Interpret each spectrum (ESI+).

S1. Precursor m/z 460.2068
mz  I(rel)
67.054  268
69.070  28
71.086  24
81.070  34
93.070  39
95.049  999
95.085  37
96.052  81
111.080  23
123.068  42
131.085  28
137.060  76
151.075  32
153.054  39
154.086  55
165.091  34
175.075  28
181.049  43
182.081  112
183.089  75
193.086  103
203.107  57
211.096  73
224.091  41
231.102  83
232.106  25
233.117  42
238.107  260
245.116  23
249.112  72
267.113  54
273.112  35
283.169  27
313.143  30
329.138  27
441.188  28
Small ions: 154.086 C8H12NO2+, 137.060 C8H9O2+, 95.049 C6H7O+, 67.054 C5H7+. Ranked ion formulas (unconfirmed): C23H30N3O7+ (score 0.67, explains 95%). If right, neutral C23H29N3O7, [M+H]+. RT 327 s.

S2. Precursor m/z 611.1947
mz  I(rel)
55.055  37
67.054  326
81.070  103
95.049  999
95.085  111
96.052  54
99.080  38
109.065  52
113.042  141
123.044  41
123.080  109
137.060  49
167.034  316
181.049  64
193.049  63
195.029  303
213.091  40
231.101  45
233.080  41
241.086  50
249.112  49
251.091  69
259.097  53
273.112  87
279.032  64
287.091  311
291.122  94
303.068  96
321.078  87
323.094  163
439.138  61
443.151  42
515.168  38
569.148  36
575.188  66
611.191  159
Mass differences fit C12H20O10 to 287.091. Small ions: 123.080 C8H11O+, 95.085 C7H11+, 95.049 C6H7O+, 81.070 C6H9+, 67.054 C5H7+. Ranked ion formulas (unconfirmed): C26H36NaO15+ (score 0.11, explains 92%). RT 327 s.

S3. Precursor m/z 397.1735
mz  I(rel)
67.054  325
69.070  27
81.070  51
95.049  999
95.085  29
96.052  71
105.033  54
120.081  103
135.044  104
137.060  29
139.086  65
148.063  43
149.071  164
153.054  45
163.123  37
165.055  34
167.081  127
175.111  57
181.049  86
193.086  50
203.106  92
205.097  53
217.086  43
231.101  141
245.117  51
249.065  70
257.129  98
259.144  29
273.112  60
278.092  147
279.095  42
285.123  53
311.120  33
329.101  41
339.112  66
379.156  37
Small ions: 167.081 C8H11N2O2+, 139.086 C7H11N2O+, 120.081 C8H10N+, 95.049 C6H7O+, 67.054 C5H7+. RT 328 s.

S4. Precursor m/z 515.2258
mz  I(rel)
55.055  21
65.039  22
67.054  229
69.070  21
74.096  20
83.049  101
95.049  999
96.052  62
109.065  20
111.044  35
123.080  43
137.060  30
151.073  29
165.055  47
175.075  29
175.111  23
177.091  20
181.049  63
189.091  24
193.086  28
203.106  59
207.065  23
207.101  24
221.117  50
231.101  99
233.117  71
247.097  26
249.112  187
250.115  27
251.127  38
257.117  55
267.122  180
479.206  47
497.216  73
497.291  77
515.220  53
Assigned ions: 249.112 C14H17O4+, 95.049 C6H7O+, 67.054 C5H7+. C28H35O9+; most likely C28H34O9 as [M+H]+. No structure assigned. RT 328 s.

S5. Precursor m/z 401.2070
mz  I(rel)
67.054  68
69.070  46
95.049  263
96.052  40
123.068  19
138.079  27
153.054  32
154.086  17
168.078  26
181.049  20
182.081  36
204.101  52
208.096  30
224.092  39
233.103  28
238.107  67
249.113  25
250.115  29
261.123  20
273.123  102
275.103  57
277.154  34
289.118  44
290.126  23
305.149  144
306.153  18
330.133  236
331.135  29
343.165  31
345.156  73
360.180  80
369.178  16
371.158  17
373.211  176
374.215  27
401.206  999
Mass differences fit CO to 373.211. Small ions: 154.086 C8H12NO2+, 153.054 C8H9O3+, 95.049 C6H7O+, 69.070 C5H9+, 67.054 C5H7+. Ranked ion formulas (unconfirmed): C22H29N2O5+ (score 0.36, explains 96%). RT 329 s.

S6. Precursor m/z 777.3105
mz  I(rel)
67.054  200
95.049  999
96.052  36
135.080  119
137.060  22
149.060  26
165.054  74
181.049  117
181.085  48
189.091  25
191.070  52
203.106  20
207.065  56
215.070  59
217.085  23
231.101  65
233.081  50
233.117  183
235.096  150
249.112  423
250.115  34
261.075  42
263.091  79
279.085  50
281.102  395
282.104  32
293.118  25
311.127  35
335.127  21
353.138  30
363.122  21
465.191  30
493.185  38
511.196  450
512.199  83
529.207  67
Assigned ions: 511.196 C28H31O9+, 249.112 C14H17O4+, 95.049 C6H7O+. C42H49O14+; most likely C42H48O14 as [M+H]+. No structure assigned. RT 330 s.

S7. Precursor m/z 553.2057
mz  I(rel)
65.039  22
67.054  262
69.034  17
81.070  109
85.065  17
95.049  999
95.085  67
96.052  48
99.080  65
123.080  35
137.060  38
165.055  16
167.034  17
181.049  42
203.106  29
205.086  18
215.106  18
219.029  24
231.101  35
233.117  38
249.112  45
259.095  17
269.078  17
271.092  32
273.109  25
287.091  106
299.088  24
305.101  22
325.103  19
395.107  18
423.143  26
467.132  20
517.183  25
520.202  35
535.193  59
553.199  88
Fragments: 287.091 C16H15O5+, 95.049 C6H7O+, 81.070 C6H9+, 67.054 C5H7+. C30H33O10+; most likely C30H32O10 as [M+H]+. No structure assigned. RT 330 s.

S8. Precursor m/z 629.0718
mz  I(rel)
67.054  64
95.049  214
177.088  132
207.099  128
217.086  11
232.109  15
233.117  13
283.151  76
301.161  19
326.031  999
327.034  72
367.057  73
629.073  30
Small ions: 95.049 C6H7O+, 67.054 C5H7+. Ranked ion formulas (unconfirmed): C19H27NaO20P+ (score 0.42, explains 100%). RT 330 s.

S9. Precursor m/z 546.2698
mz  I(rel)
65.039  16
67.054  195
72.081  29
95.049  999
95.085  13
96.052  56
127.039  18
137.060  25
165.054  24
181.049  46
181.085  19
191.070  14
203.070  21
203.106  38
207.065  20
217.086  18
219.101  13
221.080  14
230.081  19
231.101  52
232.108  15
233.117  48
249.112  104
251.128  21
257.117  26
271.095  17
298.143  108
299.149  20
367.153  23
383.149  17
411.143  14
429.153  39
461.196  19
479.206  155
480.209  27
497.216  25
Small ions: 95.049 C6H7O+, 67.054 C5H7+. Ranked ion formulas (unconfirmed): C29H40NO9+ (score 0.40, explains 92%). RT 331 s.

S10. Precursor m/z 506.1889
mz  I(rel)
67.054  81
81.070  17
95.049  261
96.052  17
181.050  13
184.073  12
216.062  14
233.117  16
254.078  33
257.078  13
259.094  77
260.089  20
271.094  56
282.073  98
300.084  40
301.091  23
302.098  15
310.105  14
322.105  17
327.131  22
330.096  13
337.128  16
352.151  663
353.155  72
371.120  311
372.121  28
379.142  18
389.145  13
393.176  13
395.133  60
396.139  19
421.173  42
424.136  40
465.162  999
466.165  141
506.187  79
Small ions: 95.049 C6H7O+, 67.054 C5H7+. Ranked ion formulas (unconfirmed): C25H29N3NaO7+ (score 0.17, explains 92%). RT 332 s.

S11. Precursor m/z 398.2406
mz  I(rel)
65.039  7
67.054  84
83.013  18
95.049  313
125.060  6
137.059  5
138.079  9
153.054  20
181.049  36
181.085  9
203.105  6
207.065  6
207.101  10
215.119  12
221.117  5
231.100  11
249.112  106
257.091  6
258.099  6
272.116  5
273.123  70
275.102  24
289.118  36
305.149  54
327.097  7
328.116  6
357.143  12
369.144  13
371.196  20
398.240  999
[M+Na]+ of C21H33N3O3, probably CC(C)(C)C(=O)Nc1cc(NC(=O)C(C)(C)C)cc(NC(=O)C(C)(C)C)c1. Another ion of the same compound would help confirm this. RT 332 s.

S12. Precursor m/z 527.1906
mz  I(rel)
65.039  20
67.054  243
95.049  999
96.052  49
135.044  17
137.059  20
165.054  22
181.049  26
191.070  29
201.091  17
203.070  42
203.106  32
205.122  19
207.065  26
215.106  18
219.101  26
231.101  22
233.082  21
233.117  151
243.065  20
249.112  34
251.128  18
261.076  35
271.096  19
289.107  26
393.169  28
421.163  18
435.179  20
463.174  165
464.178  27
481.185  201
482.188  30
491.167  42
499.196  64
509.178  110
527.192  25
Mass differences fit CH2O2 to 481.185, CH2O2 + H2O to 463.174. Fragments: 95.049 C6H7O+, 67.054 C5H7+. C28H31O10+; most likely C28H30O10 as [M+H]+. No structure assigned. RT 333 s.

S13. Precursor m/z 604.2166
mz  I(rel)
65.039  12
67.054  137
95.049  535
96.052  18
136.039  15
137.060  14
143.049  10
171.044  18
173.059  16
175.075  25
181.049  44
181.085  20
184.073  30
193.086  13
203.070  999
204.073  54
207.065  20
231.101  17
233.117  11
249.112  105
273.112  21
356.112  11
Ranked ion formulas (unconfirmed): C33H34NO10+ (score 0.69, explains 92%). Assuming C33H34NO10+: main product ions: 203.070 C12H11O3+, 95.049 C6H7O+, 67.054 C5H7+. RT 333 s.

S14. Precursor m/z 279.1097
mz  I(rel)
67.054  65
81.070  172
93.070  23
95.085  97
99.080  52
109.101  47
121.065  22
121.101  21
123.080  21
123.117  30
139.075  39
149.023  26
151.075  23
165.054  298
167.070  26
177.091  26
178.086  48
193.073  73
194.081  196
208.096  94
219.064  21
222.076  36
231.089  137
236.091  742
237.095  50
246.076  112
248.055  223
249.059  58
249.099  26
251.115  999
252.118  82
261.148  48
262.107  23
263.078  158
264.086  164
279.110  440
Mass differences fit CO to 251.115. Small ions: 99.080 C6H11O+, 95.085 C7H11+, 81.070 C6H9+, 67.054 C5H7+. RT 333 s.

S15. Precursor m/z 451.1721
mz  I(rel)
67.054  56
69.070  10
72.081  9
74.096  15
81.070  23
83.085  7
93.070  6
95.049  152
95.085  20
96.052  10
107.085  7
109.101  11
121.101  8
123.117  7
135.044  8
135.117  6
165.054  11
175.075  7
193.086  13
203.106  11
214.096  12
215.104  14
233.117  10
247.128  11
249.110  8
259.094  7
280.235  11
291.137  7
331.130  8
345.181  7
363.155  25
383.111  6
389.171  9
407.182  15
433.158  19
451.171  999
Mass differences fit CO2 to 407.182. Main product ions: 95.049 C6H7O+, 67.054 C5H7+. Best ion formula, uncertain: C24H28NaO7+. RT 333 s.

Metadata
Species named by the depositors: Alternaria
Mass spectrometer: Q Exactive
Material: fungal culture extract
Extract: ethyl acetate
Time: 3 weeks
Method: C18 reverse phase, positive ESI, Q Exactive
Data set: Chemical and Genetic Fungal Diversity
